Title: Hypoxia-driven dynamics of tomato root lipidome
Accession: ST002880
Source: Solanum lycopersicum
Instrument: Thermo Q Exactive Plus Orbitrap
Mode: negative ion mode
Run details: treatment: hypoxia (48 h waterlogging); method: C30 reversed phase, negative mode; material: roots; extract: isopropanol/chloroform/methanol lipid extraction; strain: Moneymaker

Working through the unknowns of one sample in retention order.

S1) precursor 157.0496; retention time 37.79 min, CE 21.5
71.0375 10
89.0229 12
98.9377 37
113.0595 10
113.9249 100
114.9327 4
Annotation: Reads as inorganic or metal-containing ion. The spectrum may be mixed.

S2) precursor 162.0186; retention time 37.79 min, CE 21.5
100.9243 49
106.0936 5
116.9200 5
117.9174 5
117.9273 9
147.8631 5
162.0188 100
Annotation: Reads as inorganic or metal-containing ion. The spectrum may be mixed.

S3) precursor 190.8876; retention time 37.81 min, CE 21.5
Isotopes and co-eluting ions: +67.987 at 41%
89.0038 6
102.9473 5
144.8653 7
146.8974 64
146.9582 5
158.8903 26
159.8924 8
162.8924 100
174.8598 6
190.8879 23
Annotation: Reads as inorganic or metal-containing ion.

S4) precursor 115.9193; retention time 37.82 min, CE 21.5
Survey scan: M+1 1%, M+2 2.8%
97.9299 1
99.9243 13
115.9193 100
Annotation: Reads as inorganic or metal-containing ion. A better scan would help confirm this.

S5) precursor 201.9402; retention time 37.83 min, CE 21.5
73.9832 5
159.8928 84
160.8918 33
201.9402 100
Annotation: Reads as inorganic or metal-containing ion. A better scan would help confirm this.

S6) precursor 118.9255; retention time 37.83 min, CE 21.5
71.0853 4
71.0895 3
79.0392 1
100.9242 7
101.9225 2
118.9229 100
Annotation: Reads as inorganic or metal-containing ion. A better scan would help confirm this. The spectrum may be mixed.

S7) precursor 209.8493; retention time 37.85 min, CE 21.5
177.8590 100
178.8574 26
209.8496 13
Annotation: Reads as inorganic or metal-containing ion. A better scan would help confirm this.

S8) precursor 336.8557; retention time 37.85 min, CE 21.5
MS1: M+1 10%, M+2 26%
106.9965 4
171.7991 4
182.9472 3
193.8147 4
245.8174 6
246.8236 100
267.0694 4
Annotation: Reads as inorganic or metal-containing ion.

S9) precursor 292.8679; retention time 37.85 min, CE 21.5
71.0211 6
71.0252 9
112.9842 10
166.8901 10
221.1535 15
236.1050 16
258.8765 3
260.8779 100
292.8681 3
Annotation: Reads as inorganic or metal-containing ion.

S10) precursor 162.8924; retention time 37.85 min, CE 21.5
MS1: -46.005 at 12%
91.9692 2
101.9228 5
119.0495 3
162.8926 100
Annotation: Reads as inorganic or metal-containing ion. A better scan would help confirm this.

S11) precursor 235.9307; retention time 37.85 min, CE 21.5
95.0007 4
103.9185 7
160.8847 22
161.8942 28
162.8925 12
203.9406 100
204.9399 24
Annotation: Reads as inorganic or metal-containing ion.

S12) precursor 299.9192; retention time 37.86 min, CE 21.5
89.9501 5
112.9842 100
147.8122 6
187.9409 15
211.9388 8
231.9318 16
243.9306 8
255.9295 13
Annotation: Reads as inorganic or metal-containing ion. The spectrum may be mixed.

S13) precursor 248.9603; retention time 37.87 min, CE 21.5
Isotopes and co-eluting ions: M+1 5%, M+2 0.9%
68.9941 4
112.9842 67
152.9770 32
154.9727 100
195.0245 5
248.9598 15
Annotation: Reads as inorganic or metal-containing ion.

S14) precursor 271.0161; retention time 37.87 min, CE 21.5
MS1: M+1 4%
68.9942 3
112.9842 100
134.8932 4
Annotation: Reads as inorganic or metal-containing ion.

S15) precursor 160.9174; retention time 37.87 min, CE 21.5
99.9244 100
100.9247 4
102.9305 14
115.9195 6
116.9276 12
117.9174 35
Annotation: Reads as inorganic or metal-containing ion. The spectrum may be mixed.

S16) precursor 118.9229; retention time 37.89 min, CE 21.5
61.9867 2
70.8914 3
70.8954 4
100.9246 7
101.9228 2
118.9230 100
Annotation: Reads as inorganic or metal-containing ion. The spectrum may be mixed.
